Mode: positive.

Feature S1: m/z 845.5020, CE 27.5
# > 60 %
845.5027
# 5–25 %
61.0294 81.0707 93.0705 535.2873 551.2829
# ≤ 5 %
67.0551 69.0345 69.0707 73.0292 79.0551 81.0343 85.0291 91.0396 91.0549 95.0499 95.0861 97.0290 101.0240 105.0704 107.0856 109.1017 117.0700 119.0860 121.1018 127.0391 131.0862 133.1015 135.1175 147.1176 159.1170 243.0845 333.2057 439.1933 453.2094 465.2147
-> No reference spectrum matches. No confident formula. Small ions: 159.1170 C12H15+, 135.1175 C10H15+, 133.1015 C10H13+, 131.0862 C10H11+, 127.0391 C6H7O3+, 121.1018 C9H13+, 119.0860 C9H11+, 117.0700 C9H9+, 109.1017 C8H13+, 107.0856 C8H11+, 105.0704 C8H9+, 97.0290 C5H5O2+, 95.0861 C7H11+.

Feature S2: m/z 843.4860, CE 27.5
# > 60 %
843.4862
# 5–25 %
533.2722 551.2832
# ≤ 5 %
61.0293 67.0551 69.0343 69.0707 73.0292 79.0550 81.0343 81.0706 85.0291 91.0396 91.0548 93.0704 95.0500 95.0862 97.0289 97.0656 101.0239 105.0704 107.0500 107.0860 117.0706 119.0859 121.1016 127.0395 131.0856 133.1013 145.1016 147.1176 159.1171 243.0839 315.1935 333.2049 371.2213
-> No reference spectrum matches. No confident formula. Small ions: 159.1171 C12H15+, 145.1016 C11H13+, 133.1013 C10H13+, 131.0856 C10H11+, 127.0395 C6H7O3+, 121.1016 C9H13+, 119.0859 C9H11+, 107.0860 C8H11+, 105.0704 C8H9+, 101.0239 C4H5O3+, 97.0289 C5H5O2+, 93.0704 C7H9+, 91.0548 C7H7+. Commonly read as 91.0548 (benzyl or tropylium), though other structures fit.

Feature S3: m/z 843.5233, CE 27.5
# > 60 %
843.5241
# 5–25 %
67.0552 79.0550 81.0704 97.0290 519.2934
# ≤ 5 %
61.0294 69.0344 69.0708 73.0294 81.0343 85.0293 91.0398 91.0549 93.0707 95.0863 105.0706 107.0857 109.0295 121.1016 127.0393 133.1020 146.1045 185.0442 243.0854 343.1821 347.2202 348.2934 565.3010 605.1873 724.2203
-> Likely formula C46H76O12 ([M+Na]+, ion C46H76NaO12+). (p = 0.75).
Peak formulas, by exact mass: 843.5241: C46H76NaO12+ precursor; 565.3010: C30H45O10+; 519.2934: C27H44NaO8+; 347.2202: C19H32NaO4+; 185.0442: C8H9O5+; 133.1020: C10H13+; 127.0393: C6H7O3+; 121.1016: C9H13+; 109.0295: C6H5O2+; 107.0857: C8H11+; 105.0706: C8H9+; 97.0290: C5H5O2+; 95.0863: C7H11+; 93.0707: C7H9+; 91.0549: C7H7+; 91.0398: C3H7O3+; 85.0293: C4H5O2+; 81.0704: C6H9+; 81.0343: C5H5O+; 79.0550: C6H7+; 73.0294: C3H5O2+; 69.0708: C5H9+; 69.0344: C4H5O+; 67.0552: C5H7+; 61.0294: C2H5O2+

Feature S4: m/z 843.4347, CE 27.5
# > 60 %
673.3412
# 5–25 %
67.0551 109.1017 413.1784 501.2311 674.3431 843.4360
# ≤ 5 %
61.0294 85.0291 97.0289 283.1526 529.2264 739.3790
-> Likely formula C40H68O17 ([M+Na]+, ion C40H68NaO17+). (p = 0.77).
Peak formulas, by exact mass: 843.4360: C40H68NaO17+ precursor; 673.3412: C31H54NaO14+; 529.2264: C23H38NaO12+; 501.2311: C22H38NaO11+; 413.1784: C18H30NaO9+; 283.1526: C13H24NaO5+; 109.1017: C8H13+; 97.0289: C5H5O2+; 85.0291: C4H5O2+; 67.0551: C5H7+; 61.0294: C2H5O2+

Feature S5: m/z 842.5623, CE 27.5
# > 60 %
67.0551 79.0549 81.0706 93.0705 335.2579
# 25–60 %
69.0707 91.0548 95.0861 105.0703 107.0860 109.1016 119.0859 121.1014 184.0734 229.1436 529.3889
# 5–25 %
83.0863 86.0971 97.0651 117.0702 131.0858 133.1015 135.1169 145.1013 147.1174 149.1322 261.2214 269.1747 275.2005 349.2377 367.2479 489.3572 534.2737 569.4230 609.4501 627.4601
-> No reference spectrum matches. No confident formula. Small ions: 147.1174 C11H15+, 145.1013 C11H13+, 135.1169 C10H15+, 133.1015 C10H13+, 131.0858 C10H11+, 121.1014 C9H13+, 119.0859 C9H11+, 117.0702 C9H9+, 109.1016 C8H13+, 107.0860 C8H11+, 105.0703 C8H9+, 97.0651 C6H9O+, 95.0861 C7H11+, 93.0705 C7H9+, 91.0548 C7H7+. Commonly read as 91.0548 (benzyl or tropylium), though other structures fit.

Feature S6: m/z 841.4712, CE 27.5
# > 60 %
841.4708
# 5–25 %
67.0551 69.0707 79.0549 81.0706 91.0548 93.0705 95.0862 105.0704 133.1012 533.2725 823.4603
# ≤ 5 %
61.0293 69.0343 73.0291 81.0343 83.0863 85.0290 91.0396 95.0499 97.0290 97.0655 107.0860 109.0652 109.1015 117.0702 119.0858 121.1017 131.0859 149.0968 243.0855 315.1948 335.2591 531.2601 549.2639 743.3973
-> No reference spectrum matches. No confident formula. Neutral losses: H2O to 823.4603. Small ions: 149.0968 C10H13O+, 133.1012 C10H13+, 131.0859 C10H11+, 121.1017 C9H13+, 119.0858 C9H11+, 117.0702 C9H9+, 109.1015 C8H13+, 109.0652 C7H9O+, 107.0860 C8H11+, 105.0704 C8H9+, 97.0290 C5H5O2+, 93.0705 C7H9+, 91.0548 C7H7+, 85.0290 C4H5O2+. Commonly read as 91.0548 (benzyl or tropylium), though other structures fit.

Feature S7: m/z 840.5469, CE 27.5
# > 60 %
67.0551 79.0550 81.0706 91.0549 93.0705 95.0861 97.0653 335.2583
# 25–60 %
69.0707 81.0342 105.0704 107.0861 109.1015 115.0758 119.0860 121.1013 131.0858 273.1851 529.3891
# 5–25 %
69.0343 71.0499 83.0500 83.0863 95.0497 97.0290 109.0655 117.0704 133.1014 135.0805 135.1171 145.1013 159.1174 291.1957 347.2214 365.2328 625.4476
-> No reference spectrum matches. No confident formula. Small ions: 159.1174 C12H15+, 145.1013 C11H13+, 135.1171 C10H15+, 135.0805 C9H11O+, 133.1014 C10H13+, 131.0858 C10H11+, 121.1013 C9H13+, 119.0860 C9H11+, 117.0704 C9H9+, 115.0758 C6H11O2+, 109.1015 C8H13+, 107.0861 C8H11+, 105.0704 C8H9+, 97.0653 C6H9O+, 97.0290 C5H5O2+, 95.0861 C7H11+, 95.0497 C6H7O+, 93.0705 C7H9+.

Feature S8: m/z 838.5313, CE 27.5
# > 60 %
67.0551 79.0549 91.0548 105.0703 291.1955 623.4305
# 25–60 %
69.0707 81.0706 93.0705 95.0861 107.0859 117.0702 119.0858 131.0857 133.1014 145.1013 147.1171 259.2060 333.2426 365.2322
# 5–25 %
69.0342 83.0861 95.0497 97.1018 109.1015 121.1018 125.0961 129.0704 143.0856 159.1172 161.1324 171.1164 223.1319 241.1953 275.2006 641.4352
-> Ion formula probably C45H76NO13+. (p = 0.56).
Peak formulas, by exact mass: 365.2322: C21H33O5+; 333.2426: C21H33O3+; 291.1955: C18H27O3+; 275.2006: C18H27O2+; 259.2060: C18H27O+; 241.1953: C18H25+; 171.1164: C13H15+; 161.1324: C12H17+; 159.1172: C12H15+; 147.1171: C11H15+; 145.1013: C11H13+; 143.0856: C11H11+; 133.1014: C10H13+; 131.0857: C10H11+; 129.0704: C10H9+; 125.0961: C8H13O+; 121.1018: C9H13+; 119.0858: C9H11+; 117.0702: C9H9+; 109.1015: C8H13+; 107.0859: C8H11+; 105.0703: C8H9+; 97.1018: C7H13+; 95.0861: C7H11+; 95.0497: C6H7O+; 93.0705: C7H9+; 91.0548: C7H7+; 83.0861: C6H11+; 81.0706: C6H9+; 79.0549: C6H7+; 69.0707: C5H9+; 69.0342: C4H5O+; 67.0551: C5H7+

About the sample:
Source given for the study: Rhynchosia volubilis
Instrument: Q Exactive
Dataset: Reference metabolome of Rhynchosia volubilis, several tissues, redundant spectra removed
